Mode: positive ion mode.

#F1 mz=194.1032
58.0654(351) "C3H8N+"
72.0718(124)
76.0780(138)
89.0975(87)
90.0549(43)
102.0549(89)
118.0318(52)
119.0806(136)
135.0439(1000)
145.0783(51)
148.0967(57)
148.1120(39)
148.1264(58)
149.0596(67)
166.0861(80)
176.0704(53)
176.1069(139)
Tentative composition C8H12N5O+. This spectrum alone may not be enough to confirm it. RT 16.9 min.

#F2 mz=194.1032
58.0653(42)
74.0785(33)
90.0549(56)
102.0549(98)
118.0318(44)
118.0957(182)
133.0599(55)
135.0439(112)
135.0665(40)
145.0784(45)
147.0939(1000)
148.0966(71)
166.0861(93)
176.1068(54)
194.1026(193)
Tentative composition C8H12N5O+. This spectrum alone may not be enough to confirm it. Much of the strong signal is not assigned to this ion. RT 11.3 min.

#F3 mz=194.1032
56.0497(68) "C3H6N+"
58.0654(325) "C3H8N+"
74.0600(90) "C3H8NO+"
87.0737(614)
90.0549(161)
91.0493(93)
91.1131(83)
95.0603(69) "C5H7N2+"
102.0549(281)
104.0268(66)
104.0705(86)
105.0650(82)
106.0506(73)
118.0318(100)
120.0298(84)
135.0439(1000)
138.0912(71)
148.0966(258)
148.1119(240)
149.0596(160)
149.0839(67)
150.0856(75)
152.1069(121)
166.0861(368)
171.0849(129)
176.0704(122)
176.1068(834)
177.1020(74)
Tentative composition C8H12N5O+. This spectrum alone may not be enough to confirm it. RT 7.3 min.

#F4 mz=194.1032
56.0498(34)
58.0654(354) "C3H8N+"
72.0808(40) "C4H10N+"
74.0600(47) "C3H8NO+"
89.0975(33)
90.0549(80)
102.0549(176)
118.0318(217)
128.0705(31)
132.0750(33)
135.0440(1000)
136.0424(72)
145.0784(35)
148.0755(40)
148.0967(126)
148.1120(46)
149.0596(98)
166.0862(117)
176.0704(67)
176.0918(40) "C8H10N5+"
176.1069(177)
Tentative composition C8H12N5O+. This spectrum alone may not be enough to confirm it. RT 18.6 min.

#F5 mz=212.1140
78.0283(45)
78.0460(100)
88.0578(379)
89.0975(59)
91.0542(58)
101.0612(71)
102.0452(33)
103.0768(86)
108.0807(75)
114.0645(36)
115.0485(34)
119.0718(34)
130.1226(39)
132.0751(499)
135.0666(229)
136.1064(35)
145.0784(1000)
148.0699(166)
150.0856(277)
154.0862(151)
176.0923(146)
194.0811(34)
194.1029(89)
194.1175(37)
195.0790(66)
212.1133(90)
Tentative composition C8H14N5O2+. Another ion of the same compound would help confirm this. Much of the strong signal is not assigned to this ion. RT 13.9 min.

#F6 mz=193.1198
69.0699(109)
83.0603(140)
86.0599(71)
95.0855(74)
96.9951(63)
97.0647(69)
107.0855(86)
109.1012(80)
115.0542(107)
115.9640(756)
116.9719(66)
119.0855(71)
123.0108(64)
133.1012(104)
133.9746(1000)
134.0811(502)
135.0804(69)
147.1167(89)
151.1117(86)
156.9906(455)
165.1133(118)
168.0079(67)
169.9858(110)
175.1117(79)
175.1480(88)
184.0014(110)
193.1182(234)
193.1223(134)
Tentative composition C12H17O2+. Much of the strong signal is not assigned to this ion. RT 4.8 min.

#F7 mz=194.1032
58.0654(243) "C3H8N+"
72.0807(88) "C4H10N+"
74.0785(245)
90.0549(43)
91.0542(461)
95.0604(98) "C5H7N2+"
95.0855(161)
102.0549(163)
112.0756(76) "C6H10NO+"
115.9640(41)
134.0965(65)
135.0439(458)
138.0549(99)
138.0913(82)
138.9928(70)
148.0756(101)
148.0967(113)
148.1120(103)
149.0597(595)
150.0914(39)
152.0817(138) "C7H10N3O+"
152.1068(97)
166.0861(1000)
176.0706(77)
176.0817(76)
176.1069(344)
177.0768(73) "C8H9N4O+"
177.1021(39)
Tentative composition C8H12N5O+. This spectrum alone may not be enough to confirm it. RT 4.9 min.

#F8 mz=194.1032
58.0654(343) "C3H8N+"
78.0460(44)
88.0578(467)
89.0418(33)
90.0549(39)
102.0549(75)
106.0684(188)
135.0440(1000)
135.0665(232) "C6H7N4+"
147.0948(59)
148.0789(51)
148.0967(58)
149.0596(33)
153.0771(65) "C6H9N4O+"
166.0861(33)
176.0703(43)
176.0932(46) "C8H10N5+"
176.1069(71)
194.1037(537) "precursor"
Tentative composition C8H12N5O+. A better scan would help confirm this. RT 13.5 min.

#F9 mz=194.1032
58.0654(412) "C3H8N+"
72.0807(38)
90.0549(34)
91.1131(38)
95.0604(54) "C5H7N2+"
102.0550(53)
110.0712(46) "C5H8N3+"
112.0757(34)
121.0589(72)
134.0963(31)
135.0440(1000)
138.1106(41)
138.9926(200)
145.0784(71)
148.0967(38)
148.1120(112)
149.0596(117)
150.0856(32)
152.0817(60) "C7H10N3O+"
152.1069(151)
162.0084(59)
166.0862(162)
166.0975(41)
176.0704(91)
176.1069(266)
177.1021(45)
192.0555(112)
Tentative composition C8H12N5O+. This spectrum alone may not be enough to confirm it. RT 7.8 min.

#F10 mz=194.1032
58.0654(370) "C3H8N+"
90.0549(30)
102.0549(61)
118.0318(31)
135.0440(1000)
147.0940(41)
148.0967(44)
176.0705(48)
176.1069(41)
Tentative composition C8H12N5O+. A better scan would help confirm this. RT 12.4 min.

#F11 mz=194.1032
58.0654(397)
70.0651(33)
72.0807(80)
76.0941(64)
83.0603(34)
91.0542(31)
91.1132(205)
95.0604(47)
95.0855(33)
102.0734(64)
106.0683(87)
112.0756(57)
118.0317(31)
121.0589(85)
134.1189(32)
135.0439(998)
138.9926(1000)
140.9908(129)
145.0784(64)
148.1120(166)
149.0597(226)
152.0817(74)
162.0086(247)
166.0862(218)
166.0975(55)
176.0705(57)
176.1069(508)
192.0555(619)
Tentative composition C8H12N5O+. This spectrum alone may not be enough to confirm it. RT 9.0 min.

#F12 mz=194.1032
58.0654(366) "C3H8N+"
72.0808(43) "C4H10N+"
85.0841(30)
89.0975(83)
90.0549(65)
102.0549(117)
118.0318(152)
132.0751(36)
132.0929(65)
135.0440(1000)
135.1223(54)
136.0423(42)
145.0784(45)
148.0967(89)
148.1120(51)
149.0597(67)
166.0861(95)
176.0705(67)
176.1069(158)
Tentative composition C8H12N5O+. This spectrum alone may not be enough to confirm it. RT 17.8 min.

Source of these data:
Listed for the study as a whole: Mus musculus, Saccharomyces cerevisiae
Mass spectrometer: Q Exactive Plus
Study design: Raw LC-MS data supporting a metabolite annotation tool (NetID) applied to yeast and mouse liver, including isotope labeling experiments.
Preparation in this study: Q Exactive Plus LC-MS, positive mode full-scan MS1.
Run details: method: positive mode
Data set: Raw data files for NetID manuscript
